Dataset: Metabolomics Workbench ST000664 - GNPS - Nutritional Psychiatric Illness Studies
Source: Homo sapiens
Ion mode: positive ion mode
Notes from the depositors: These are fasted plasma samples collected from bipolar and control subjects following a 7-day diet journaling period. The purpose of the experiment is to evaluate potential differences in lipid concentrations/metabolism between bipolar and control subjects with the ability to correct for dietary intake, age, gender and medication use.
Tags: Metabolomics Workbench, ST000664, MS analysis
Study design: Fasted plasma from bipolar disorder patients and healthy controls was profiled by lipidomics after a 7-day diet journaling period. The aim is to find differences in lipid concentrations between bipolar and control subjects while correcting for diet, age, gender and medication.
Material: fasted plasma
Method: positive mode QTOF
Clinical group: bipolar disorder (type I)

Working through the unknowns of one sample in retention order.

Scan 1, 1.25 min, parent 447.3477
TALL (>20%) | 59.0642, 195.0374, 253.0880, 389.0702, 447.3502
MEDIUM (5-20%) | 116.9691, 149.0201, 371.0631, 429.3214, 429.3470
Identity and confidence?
Tentative composition C28H47O4+. Some main peaks are unassigned, so the spectrum may be mixed.

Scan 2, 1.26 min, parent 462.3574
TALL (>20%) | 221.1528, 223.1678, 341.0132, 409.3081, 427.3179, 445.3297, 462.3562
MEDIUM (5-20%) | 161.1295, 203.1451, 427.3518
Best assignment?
The ion is C28H48NO4+.

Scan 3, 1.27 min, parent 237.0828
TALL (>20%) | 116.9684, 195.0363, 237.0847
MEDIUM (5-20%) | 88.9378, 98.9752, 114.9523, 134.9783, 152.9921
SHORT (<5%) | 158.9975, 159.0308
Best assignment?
Likely calcium adduct ion: CaC8H21O3S+.

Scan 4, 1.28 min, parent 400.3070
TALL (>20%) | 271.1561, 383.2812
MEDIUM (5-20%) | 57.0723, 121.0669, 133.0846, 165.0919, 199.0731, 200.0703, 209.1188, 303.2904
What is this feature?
Tentatively Triton X-45(n=4), CC(C)(C)CC(C)(C)c1ccc(OCCOCCOCCOCCO)cc1 (C22H38O5, [M+NH4]+).
Possible structures for C22H38O5 [M+NH4]+ (probability): Triton X-45(n=4), CC(C)(C)CC(C)(C)c1ccc(OCCOCCOCCOCCO)cc1: 0.67; CCCCCC(C)(C)c1ccc(OCCOCCOCCOCCO)cc1: 0.03; other: 0.30
Annotated peaks: 383.2812 C22H39O5+ loss of NH3; 303.2904 C18H39O3+ loss of C4H3NO2; 271.1561 C14H23O5+; 209.1188 C12H17O3+; 165.0919 C10H13O2+

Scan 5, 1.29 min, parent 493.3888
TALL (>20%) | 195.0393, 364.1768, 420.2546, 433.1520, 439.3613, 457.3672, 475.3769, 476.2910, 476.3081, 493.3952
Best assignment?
Tentative composition C30H53O5+.

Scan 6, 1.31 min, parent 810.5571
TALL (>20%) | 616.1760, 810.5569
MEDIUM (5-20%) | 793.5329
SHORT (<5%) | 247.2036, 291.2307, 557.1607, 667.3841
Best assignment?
C41H80NO14+; most likely C41H76O14 as [M+NH4]+. No structure assigned.

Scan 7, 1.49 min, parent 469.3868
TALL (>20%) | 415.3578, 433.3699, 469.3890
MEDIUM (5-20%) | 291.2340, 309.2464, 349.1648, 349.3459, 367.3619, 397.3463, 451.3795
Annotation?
C28H53O5+; most likely C28H52O5 as [M+H]+. No structure assigned.
Annotated peaks: 469.3890 C28H53O5+ precursor; 451.3795 C28H51O4+ loss of H2O; 433.3699 C28H49O3+ loss of 2 H2O; 415.3578 C28H47O2+ loss of 3 H2O; 397.3463 C28H45O+ loss of H8O4; 349.3459 C24H45O+

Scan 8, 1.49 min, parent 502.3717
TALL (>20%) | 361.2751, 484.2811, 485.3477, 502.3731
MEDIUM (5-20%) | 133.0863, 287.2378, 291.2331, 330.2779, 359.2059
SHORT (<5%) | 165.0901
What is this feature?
Tentatively CCCCCCCCCc1ccc(OCCOCCOCCOCCOCCOCCO)cc1 or a related isomer (C27H48O7, [M+NH4]+).

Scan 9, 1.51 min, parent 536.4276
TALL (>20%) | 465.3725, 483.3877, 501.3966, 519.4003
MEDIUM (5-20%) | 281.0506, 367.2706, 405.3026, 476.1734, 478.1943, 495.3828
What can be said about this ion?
Tentative composition C32H58NO5+. A better scan would help confirm this.
Annotated peaks: 501.3966 C32H53O4+ loss of H2O + NH3; 465.3725 C32H49O2+ loss of H9NO3; 405.3026 C25H41O4+

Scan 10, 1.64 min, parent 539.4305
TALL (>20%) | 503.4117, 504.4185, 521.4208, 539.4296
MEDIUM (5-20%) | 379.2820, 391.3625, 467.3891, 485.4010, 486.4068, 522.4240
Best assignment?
C32H59O6+; most likely C32H58O6 as [M+H]+. No structure assigned.
Possible structures for C32H58O6 [M+H]+ (probability): 13,20-dioxodotriacontanedioic acid, O=C(O)CCCCCCCCCCCC(=O)CCCCCCC(=O)CCCCCCCCCCCC(=O)O: 0.11; other: 0.89
Annotated peaks: 539.4296 C32H59O6+ precursor; 521.4208 C32H57O5+ loss of H2O; 504.4185 C32H56O4+•; 503.4117 C32H55O4+ loss of 2 H2O; 485.4010 C32H53O3+ loss of 3 H2O; 467.3891 C32H51O2+ loss of H8O4

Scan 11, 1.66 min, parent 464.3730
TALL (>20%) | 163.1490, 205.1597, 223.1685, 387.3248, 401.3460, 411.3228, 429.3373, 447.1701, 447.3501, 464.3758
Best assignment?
C28H50NO4+; most likely C28H46O4 as [M+NH4]+. No structure assigned.
Annotated peaks: 464.3758 C28H50NO4+ precursor; 447.3501 C28H47O4+ loss of NH3; 429.3373 C28H45O3+ loss of H2O + NH3; 387.3248 C26H43O2+ loss of C2H7NO2; 223.1685 C14H23O2+; 205.1597 C14H21O+; 163.1490 C12H19+

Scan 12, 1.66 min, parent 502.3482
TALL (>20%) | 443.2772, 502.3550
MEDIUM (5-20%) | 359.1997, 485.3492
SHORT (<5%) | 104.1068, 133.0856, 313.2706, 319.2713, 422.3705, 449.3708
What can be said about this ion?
Mass differences fit C3H9N to 443.2772. Fragments with one fitting formula: 104.1068 C5H14NO+. Possible markers: 104.1068 (choline).

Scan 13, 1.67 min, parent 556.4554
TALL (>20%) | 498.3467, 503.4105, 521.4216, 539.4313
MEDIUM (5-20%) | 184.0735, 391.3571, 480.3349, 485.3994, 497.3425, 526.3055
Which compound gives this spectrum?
Tentative composition C32H62NO6+.
Possible structures for C32H58O6 [M+NH4]+ (probability): 13,20-dioxodotriacontanedioic acid, O=C(O)CCCCCCCCCCCC(=O)CCCCCCC(=O)CCCCCCCCCCCC(=O)O: 0.34; other: 0.66
Annotated peaks: 539.4313 C32H59O6+ loss of NH3; 521.4216 C32H57O5+ loss of H2O + NH3; 503.4105 C32H55O4+ loss of 2 H2O + NH3; 485.3994 C32H53O3+ loss of H9NO3; 391.3571 C26H47O2+

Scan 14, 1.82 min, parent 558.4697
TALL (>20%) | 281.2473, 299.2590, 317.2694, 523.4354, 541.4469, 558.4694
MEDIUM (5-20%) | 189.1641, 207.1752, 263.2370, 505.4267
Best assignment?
Tentative composition C32H64NO6+.
Annotated peaks: 558.4694 C32H64NO6+ precursor; 541.4469 C32H61O6+ loss of NH3; 523.4354 C32H59O5+ loss of H2O + NH3; 505.4267 C32H57O4+ loss of 2 H2O + NH3; 317.2694 C18H37O4+; 299.2590 C18H35O3+; 281.2473 C18H33O2+; 263.2370 C18H31O+; 207.1752 C14H23O+; 189.1641 C14H21+

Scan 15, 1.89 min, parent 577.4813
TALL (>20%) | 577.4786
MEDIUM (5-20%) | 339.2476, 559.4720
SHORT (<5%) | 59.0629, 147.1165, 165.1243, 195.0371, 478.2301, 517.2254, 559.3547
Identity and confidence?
Mass differences fit H2O to 559.4720. Fragments with one fitting formula: 147.1165 C11H15+. Candidate ion formulas, none certain: C31H65N2O7+ (52% of fragment height).

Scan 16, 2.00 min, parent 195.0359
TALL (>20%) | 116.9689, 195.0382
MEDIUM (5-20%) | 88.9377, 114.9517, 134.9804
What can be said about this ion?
Reads as inorganic or metal-containing ion.

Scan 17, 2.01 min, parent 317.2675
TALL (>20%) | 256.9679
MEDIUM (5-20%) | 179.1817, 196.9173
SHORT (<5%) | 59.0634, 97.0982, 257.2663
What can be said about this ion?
Tentative composition C18H37O4+. The call may need more than this one scan.

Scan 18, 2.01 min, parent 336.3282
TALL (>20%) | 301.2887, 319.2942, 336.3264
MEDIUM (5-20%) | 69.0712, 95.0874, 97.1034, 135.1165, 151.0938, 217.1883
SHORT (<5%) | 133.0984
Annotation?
Tentative composition C22H42NO+. A better scan would help confirm this.

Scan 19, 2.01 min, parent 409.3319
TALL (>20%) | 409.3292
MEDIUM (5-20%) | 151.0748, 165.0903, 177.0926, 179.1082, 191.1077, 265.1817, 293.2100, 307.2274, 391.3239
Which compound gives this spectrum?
Tentative composition C25H45O4+. A better scan would help confirm this.
Annotated peaks: 409.3292 C25H45O4+ precursor; 391.3239 C25H43O3+ loss of H2O; 307.2274 C19H31O3+; 293.2100 C18H29O3+; 265.1817 C16H25O3+; 191.1077 C12H15O2+; 165.0903 C10H13O2+; 151.0748 C9H11O2+

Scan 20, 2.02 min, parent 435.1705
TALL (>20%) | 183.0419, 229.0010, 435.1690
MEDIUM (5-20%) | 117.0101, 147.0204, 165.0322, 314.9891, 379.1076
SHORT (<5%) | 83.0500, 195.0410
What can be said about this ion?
C19H33O7P2+; most likely C19H32O7P2 as [M+H]+. No structure assigned.

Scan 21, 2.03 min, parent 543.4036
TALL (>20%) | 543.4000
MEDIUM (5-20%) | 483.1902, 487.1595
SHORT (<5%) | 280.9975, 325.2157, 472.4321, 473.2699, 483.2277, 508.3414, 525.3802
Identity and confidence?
Tentative composition C32H56NaO5+. This ion alone may not settle the call.

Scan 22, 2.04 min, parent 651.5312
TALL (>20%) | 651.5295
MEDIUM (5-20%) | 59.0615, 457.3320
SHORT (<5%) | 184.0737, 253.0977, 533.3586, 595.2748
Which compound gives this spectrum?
Tentative composition C38H71N2O6+. This ion alone may not settle the call.
Annotated peaks: 651.5295 C38H71N2O6+ precursor; 184.0737 C9H12O4+•; 59.0615 C2H7N2+

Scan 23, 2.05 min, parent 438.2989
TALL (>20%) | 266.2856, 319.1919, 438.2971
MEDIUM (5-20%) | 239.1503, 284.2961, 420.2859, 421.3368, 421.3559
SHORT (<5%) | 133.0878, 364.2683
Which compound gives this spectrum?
Probably LPE O-16:1, C21H44NO6P, as [M+H]+.
Annotated peaks: 438.2971 C21H45NO6P+ precursor; 420.2859 C21H43NO5P+ loss of H2O; 284.2961 C18H38NO+; 266.2856 C18H36N+

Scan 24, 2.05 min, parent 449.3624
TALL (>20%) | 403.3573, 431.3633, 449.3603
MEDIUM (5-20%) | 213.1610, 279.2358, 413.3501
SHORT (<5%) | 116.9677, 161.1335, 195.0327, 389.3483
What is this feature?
Tentative composition C28H49O4+.

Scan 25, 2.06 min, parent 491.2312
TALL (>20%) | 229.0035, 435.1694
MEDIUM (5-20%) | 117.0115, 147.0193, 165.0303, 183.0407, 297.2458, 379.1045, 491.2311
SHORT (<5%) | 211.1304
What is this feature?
Tentative composition C23H41O7P2+.
Annotated peaks: 491.2311 C23H41O7P2+ precursor; 435.1694 C19H33O7P2+ loss of C4H8; 229.0035 C5H11O6P2+; 165.0303 C5H10O4P+

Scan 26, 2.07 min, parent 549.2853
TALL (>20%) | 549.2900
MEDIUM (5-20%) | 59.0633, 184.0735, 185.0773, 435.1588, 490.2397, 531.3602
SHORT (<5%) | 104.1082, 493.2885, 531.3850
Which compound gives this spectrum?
Fragments with one fitting formula: 104.1082 C5H14NO+. Possible markers: 104.1082 (choline).

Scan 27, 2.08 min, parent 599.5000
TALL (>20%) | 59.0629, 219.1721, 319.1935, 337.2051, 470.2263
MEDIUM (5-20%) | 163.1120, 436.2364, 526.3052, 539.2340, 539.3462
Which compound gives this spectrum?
Tentative composition C34H67N2O6+. This ion alone may not settle the call.

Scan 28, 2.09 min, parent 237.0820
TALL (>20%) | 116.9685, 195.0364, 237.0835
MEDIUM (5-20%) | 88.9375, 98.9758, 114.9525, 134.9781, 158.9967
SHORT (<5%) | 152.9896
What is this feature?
Likely calcium adduct ion: CaC8H21O3S+.

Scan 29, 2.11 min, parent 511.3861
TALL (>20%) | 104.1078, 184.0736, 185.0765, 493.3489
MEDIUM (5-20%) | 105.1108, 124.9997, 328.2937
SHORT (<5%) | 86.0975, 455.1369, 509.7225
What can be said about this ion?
C25H56N2O6P+; most likely C25H52NO6P as [M+NH4]+. No structure assigned. Class: Glycerophospholipids.
Annotated peaks: 184.0736 C5H15NO4P+; 124.9997 C2H6O4P+; 104.1078 C5H14NO+; 86.0975 C5H12N+

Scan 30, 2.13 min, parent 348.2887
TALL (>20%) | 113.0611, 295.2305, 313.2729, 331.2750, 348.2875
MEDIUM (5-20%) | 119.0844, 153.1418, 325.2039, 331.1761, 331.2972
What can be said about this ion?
Tentative composition C22H38NO2+. A better scan would help confirm this.

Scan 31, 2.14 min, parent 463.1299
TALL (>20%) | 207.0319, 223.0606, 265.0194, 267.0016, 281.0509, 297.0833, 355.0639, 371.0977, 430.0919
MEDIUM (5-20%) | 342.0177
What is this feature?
Reads as siloxane background ion.

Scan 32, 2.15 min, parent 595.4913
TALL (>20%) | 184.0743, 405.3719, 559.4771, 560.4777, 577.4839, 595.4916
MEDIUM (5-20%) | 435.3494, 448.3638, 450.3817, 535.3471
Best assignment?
Tentative composition C36H67O6+.
Annotated peaks: 595.4916 C36H67O6+ precursor; 577.4839 C36H65O5+ loss of H2O; 560.4777 C36H64O4+•; 435.3494 C27H47O4+; 405.3719 C27H49O2+; 184.0743 C9H12O4+•

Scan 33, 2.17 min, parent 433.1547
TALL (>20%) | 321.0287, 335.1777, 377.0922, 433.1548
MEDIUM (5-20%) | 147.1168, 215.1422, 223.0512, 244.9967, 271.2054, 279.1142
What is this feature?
Mass differences fit C4H8 to 377.0922, H3PO4 to 335.1777. Fragments with one fitting formula: 147.1168 C11H15+.

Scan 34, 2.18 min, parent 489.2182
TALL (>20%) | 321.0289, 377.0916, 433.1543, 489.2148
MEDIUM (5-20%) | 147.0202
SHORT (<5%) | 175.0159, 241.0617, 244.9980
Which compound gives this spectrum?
Tentative composition C23H39O7P2+. This ion alone may not settle the call.
Annotated peaks: 489.2148 C23H39O7P2+ precursor; 433.1543 C19H31O7P2+ loss of C4H8; 377.0916 C15H23O7P2+; 321.0289 C11H15O7P2+; 147.0202 C5H8O3P+
